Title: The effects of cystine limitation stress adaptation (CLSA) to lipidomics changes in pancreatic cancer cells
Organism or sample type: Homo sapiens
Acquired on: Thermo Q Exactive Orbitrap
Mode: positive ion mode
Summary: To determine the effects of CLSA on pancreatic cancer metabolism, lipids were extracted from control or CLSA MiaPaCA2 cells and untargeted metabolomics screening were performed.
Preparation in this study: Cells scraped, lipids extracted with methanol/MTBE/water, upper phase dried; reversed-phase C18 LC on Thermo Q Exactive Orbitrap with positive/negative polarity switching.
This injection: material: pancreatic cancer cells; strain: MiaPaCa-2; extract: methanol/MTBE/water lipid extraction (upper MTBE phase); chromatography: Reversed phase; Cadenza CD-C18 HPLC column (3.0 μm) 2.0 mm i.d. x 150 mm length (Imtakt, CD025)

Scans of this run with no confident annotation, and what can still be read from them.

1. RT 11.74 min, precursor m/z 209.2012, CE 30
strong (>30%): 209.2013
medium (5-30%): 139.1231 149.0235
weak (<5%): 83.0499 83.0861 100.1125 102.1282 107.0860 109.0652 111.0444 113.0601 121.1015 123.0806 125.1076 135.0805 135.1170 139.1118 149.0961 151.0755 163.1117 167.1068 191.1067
Ion formula probably C13H25N2+. This spectrum alone may not be enough to confirm it. The spectrum may be mixed.

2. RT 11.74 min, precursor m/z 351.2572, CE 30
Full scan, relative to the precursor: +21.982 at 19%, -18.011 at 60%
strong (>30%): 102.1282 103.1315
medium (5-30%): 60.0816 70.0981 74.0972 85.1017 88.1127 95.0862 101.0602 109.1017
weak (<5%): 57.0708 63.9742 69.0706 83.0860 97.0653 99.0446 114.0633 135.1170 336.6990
Ion formula probably C17H36NO6+. The selected precursor is its M+1 isotope peak.

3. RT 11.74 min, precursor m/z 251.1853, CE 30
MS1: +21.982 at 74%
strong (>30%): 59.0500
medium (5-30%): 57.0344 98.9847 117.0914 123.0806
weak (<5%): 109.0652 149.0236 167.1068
Tentatively Tetrapropylene glycol, CC(O)COC(C)COC(C)COC(C)CO or a related isomer (C12H26O5, [M+H]+). Likely class: Organooxygen compounds.
Fragment ions: 123.0806 C8H11O+ loss of C4H16O4; 117.0914 C6H13O2+ loss of C6H14O3; 59.0500 C3H7O+ loss of C9H20O4; 57.0344 C3H5O+ loss of C9H22O4
Ranked candidates for C12H26O5 [M+H]+: 0.32 Tetrapropylene glycol, CC(O)COC(C)COC(C)COC(C)CO; 0.07 CC(O)COCC(C)OC(C)COCC(C)O; 0.06 1-[2-[2-(2-hydroxypropoxy)propoxy]propoxy]propan-2-ol, CC(O)COCC(C)OCC(C)OCC(C)O; 0.04 3-[3-[3-(3-hydroxypropoxy)propoxy]propoxy]propan-1-ol, OCCCOCCCOCCCOCCCO; 0.51 something else

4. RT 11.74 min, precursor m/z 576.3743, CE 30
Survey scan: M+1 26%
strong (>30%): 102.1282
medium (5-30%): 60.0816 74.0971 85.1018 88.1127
Ranked ion formulas (unconfirmed): C29H54NO10+, score 0.88. Small ions: 102.1282 C6H16N+, 88.1127 C5H14N+, 85.1018 C6H13+, 74.0971 C4H12N+, 60.0816 C3H10N+.

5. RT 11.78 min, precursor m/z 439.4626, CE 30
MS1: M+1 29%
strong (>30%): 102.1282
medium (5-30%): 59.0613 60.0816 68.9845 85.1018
Ranked ion formulas (unconfirmed): C28H59N2O+, score 0.71. The first would be C28H58N2O as [M+H]+. Under C28H59N2O+: assigned ions: 102.1282 C6H16N+, 85.1018 C6H13+, 60.0816 C3H10N+, 59.0613 C2H7N2+.

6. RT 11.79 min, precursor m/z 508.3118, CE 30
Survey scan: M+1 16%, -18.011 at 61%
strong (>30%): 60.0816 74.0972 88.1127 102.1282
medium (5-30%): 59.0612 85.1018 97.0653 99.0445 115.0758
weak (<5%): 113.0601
Small ions: 115.0758 C6H11O2+, 102.1282 C6H16N+, 99.0445 C5H7O2+, 97.0653 C6H9O+, 88.1127 C5H14N+, 85.1018 C6H13+, 74.0972 C4H12N+, 59.0612 C2H7N2+.

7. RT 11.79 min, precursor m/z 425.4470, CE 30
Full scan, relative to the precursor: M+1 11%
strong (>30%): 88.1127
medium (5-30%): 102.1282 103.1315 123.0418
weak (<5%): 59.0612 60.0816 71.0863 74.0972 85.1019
[M+NH4]+ of C27H53NO; probably CCCCCCCCC=CCCCCCCCCCCCC(=O)NCCCCC or a near isomer.
Fragment ions: 102.1282 C6H16N+; 88.1127 C5H14N+; 71.0863 C5H11+
Ranked candidates for C27H53NO [M+NH4]+: 0.45 CCCCCCCCC=CCCCCCCCCCCCC(=O)NCCCCC; 0.55 something else

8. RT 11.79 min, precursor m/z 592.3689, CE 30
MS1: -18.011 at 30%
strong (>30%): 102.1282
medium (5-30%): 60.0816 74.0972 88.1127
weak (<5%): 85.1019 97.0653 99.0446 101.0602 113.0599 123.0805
Small ions: 102.1282 C6H16N+, 88.1127 C5H14N+, 74.0972 C4H12N+.

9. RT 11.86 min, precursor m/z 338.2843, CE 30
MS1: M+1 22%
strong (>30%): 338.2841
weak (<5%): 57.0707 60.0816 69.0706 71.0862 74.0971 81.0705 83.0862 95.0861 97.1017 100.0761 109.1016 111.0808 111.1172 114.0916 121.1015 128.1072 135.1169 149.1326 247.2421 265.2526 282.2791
Small ions: 149.1326 C11H17+, 135.1169 C10H15+, 128.1072 C7H14NO+, 121.1015 C9H13+, 114.0916 C6H12NO+, 111.1172 C8H15+, 111.0808 C7H11O+, 109.1016 C8H13+, 100.0761 C5H10NO+, 97.1017 C7H13+, 95.0861 C7H11+, 83.0862 C6H11+, 81.0705 C6H9+, 74.0971 C4H12N+, 71.0862 C5H11+, 69.0706 C5H9+, 60.0816 C3H10N+, 57.0707 C4H9+.

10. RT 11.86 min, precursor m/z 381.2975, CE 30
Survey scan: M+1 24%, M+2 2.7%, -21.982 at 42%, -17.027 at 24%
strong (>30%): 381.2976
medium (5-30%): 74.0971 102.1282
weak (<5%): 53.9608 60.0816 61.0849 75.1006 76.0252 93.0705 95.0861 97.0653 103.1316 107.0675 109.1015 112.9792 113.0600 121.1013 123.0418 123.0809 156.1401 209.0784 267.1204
Ion formula probably C18H41N2O6+. Another ion of the same compound would help confirm this.
Fragment ions: 381.2976 C18H41N2O6+ precursor; 123.0809 C8H11O+; 121.1013 C9H13+; 113.0600 C6H9O2+; 109.1015 C8H13+; 102.1282 C6H16N+; 97.0653 C6H9O+; 95.0861 C7H11+; 93.0705 C7H9+; 74.0971 C4H12N+; 60.0816 C3H10N+

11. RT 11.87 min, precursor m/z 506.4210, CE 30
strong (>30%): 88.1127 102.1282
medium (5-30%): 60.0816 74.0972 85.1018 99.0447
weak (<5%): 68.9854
Ion formula probably C31H56NO4+. This spectrum alone may not be enough to confirm it. The spectrum may be mixed.
Fragment ions: 99.0447 C5H7O2+; 85.1018 C6H13+

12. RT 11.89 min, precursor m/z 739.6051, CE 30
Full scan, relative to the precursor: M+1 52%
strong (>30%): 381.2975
Probably MG 18:0, C21H42O4, as [2M+Na]+. Another ion of the same compound would help confirm this.
Fragment ions: 381.2975 C21H42NaO4+

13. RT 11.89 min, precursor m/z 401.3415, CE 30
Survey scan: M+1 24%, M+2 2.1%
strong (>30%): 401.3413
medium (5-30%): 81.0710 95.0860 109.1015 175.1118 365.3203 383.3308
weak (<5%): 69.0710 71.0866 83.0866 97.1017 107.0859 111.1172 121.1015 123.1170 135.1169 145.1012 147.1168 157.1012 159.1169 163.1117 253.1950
[M+H]+ of C27H44O2; probably 7-Oxocholesterol, CC(C)CCCC(C)C1CCC2C3C(=O)C=C4CC(O)CCC4(C)C3CCC12C or a near isomer. Likely class: Steroids and steroid derivatives.
Fragment ions: 401.3413 C27H45O2+ precursor; 383.3308 C27H43O+ loss of H2O; 365.3203 C27H41+ loss of 2 H2O; 175.1118 C12H15O+; 163.1117 C11H15O+; 159.1169 C12H15+; 157.1012 C12H13+; 147.1168 C11H15+; 145.1012 C11H13+; 135.1169 C10H15+; 123.1170 C9H15+; 121.1015 C9H13+; 111.1172 C8H15+; 109.1015 C8H13+; 107.0859 C8H11+; 97.1017 C7H13+; 95.0860 C7H11+; 83.0866 C6H11+
Ranked candidates for C27H44O2 [M+H]+: 0.35 7-Oxocholesterol, CC(C)CCCC(C)C1CCC2C3C(=O)C=C4CC(O)CCC4(C)C3CCC12C; 0.06 CC(C)CCCC(C)C1CCC2C3C(=O)C4OC45CCCCC5(C)C3CCC12C; 0.04 CC(C)CCCC(C)C1CCC2C3C(C=O)=C4CC(O)CCC4(C)C3CCC12C; 0.04 CC(C)CCCC(C)C1CCC2C3C(=O)C=C4CCCC(O)C4(C)C3CCC12C; 0.03 CC(C)CCCC(C)C1CCC2C3=C(CCC21C)C1(C)CCC(O)CC1C(=O)C3 (in silico); 0.48 something else

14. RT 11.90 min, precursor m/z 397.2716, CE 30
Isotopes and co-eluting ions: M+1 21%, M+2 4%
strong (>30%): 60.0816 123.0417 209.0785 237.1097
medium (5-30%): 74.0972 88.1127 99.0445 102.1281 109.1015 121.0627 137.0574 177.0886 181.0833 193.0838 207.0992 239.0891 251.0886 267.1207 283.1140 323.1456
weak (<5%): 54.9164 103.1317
Composition C21H42KO4+; not identified further. Another ion of the same compound would help confirm this. Some main peaks are unassigned, so the spectrum may be mixed.

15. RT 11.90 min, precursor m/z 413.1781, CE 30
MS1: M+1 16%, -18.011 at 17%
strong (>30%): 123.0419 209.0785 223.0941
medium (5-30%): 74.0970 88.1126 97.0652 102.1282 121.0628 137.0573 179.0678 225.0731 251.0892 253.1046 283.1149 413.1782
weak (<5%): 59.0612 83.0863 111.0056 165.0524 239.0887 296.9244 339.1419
Ion formula probably C18H30NaO9+.
Fragment ions: 413.1782 C18H30NaO9+ precursor; 339.1419 C15H24NaO7+ loss of C3H6O2; 283.1149 C12H20NaO6+ loss of C6H10O3; 253.1046 C11H18NaO5+ loss of C7H12O4; 251.0892 C11H16NaO5+ loss of C7H14O4; 225.0731 C9H14NaO5+ loss of C9H16O4; 223.0941 C10H16NaO4+ loss of C8H14O5; 209.0785 C9H14NaO4+; 179.0678 C8H12NaO3+; 165.0524 C7H10NaO3+; 137.0573 C6H10NaO2+; 123.0419 C5H8NaO2+; 121.0628 C6H10NaO+; 97.0652 C6H9O+

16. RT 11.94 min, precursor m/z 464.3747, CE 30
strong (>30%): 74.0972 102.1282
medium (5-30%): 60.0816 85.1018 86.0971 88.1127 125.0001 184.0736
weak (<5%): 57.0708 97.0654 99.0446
Ranked ion formulas (unconfirmed): C28H50NO4+, score 0.65. Under C28H50NO4+: fragments: 102.1282 C6H16N+, 97.0654 C6H9O+, 88.1127 C5H14N+, 86.0971 C5H12N+, 85.1018 C6H13+, 74.0972 C4H12N+, 60.0816 C3H10N+. The spectrum may be mixed.

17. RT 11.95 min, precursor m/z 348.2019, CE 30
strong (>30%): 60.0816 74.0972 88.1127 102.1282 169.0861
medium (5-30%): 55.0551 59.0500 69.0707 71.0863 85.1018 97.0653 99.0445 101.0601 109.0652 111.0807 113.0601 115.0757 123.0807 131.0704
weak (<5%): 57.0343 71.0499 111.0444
Ion formula probably C16H30NO7+. The spectrum may be mixed.
Fragment ions: 169.0861 C9H13O3+ loss of C7H17NO4; 131.0704 C6H11O3+; 123.0807 C8H11O+; 115.0757 C6H11O2+; 113.0601 C6H9O2+; 111.0807 C7H11O+; 111.0444 C6H7O2+; 109.0652 C7H9O+; 101.0601 C5H9O2+; 99.0445 C5H7O2+; 97.0653 C6H9O+; 85.1018 C6H13+; 71.0863 C5H11+; 71.0499 C4H7O+; 69.0707 C5H9+; 59.0500 C3H7O+; 57.0343 C3H5O+; 55.0551 C4H7+

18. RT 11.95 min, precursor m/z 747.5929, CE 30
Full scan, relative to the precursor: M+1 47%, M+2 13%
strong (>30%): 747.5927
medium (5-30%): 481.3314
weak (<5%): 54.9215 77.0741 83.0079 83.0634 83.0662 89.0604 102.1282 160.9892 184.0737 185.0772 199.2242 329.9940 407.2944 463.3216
Small ions: 102.1282 C6H16N+, 89.0604 C4H9O2+.

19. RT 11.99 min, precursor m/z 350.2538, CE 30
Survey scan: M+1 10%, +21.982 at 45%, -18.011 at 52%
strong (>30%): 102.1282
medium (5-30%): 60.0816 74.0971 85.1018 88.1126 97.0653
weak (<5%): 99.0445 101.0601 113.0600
Ion formula probably C17H36NO6+.
Fragment ions: 99.0445 C5H7O2+; 97.0653 C6H9O+; 85.1018 C6H13+

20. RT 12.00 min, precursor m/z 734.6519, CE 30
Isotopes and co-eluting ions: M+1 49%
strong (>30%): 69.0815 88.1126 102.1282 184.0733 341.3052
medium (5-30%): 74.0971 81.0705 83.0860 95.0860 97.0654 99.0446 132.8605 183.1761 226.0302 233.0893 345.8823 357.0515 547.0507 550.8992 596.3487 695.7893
Small ions: 102.1282 C6H16N+, 99.0446 C5H7O2+, 97.0654 C6H9O+, 95.0860 C7H11+, 88.1126 C5H14N+, 83.0860 C6H11+, 81.0705 C6H9+, 74.0971 C4H12N+.

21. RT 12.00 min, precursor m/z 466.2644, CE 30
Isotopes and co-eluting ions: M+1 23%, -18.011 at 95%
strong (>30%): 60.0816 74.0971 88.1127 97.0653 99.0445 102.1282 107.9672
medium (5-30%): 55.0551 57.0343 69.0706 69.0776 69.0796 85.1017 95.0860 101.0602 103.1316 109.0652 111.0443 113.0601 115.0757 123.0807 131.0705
Ranked ion formulas (unconfirmed): C21H40NO10+, score 0.82. Under C21H40NO10+: peaks explained: 131.0705 C6H11O3+, 123.0807 C8H11O+, 115.0757 C6H11O2+, 113.0601 C6H9O2+, 111.0443 C6H7O2+, 109.0652 C7H9O+, 101.0602 C5H9O2+, 99.0445 C5H7O2+, 97.0653 C6H9O+, 95.0860 C7H11+, 85.1017 C6H13+, 69.0706 C5H9+, 57.0343 C3H5O+, 55.0551 C4H7+.

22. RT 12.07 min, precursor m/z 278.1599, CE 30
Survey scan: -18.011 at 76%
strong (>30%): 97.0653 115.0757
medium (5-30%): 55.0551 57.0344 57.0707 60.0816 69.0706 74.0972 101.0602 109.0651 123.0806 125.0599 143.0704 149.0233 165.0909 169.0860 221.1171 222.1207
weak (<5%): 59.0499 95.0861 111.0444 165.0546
C12H24NO6+; most likely C12H20O6 as [M+NH4]+. No structure assigned.
Fragment ions: 169.0860 C9H13O3+ loss of C3H11NO3; 165.0909 C10H13O2+ loss of C2H11NO4; 165.0546 C9H9O3+ loss of C3H15NO3; 149.0233 C8H5O3+ loss of C4H19NO3; 143.0704 C7H11O3+ loss of C5H13NO3; 125.0599 C7H9O2+ loss of C5H15NO4; 123.0806 C8H11O+ loss of C4H13NO5; 115.0757 C6H11O2+ loss of C6H13NO4; 111.0444 C6H7O2+ loss of C6H17NO4; 109.0651 C7H9O+ loss of C5H15NO5; 101.0602 C5H9O2+ loss of C7H15NO4; 97.0653 C6H9O+ loss of C6H15NO5; 69.0706 C5H9+; 59.0499 C3H7O+; 57.0707 C4H9+; 57.0344 C3H5O+; 55.0551 C4H7+
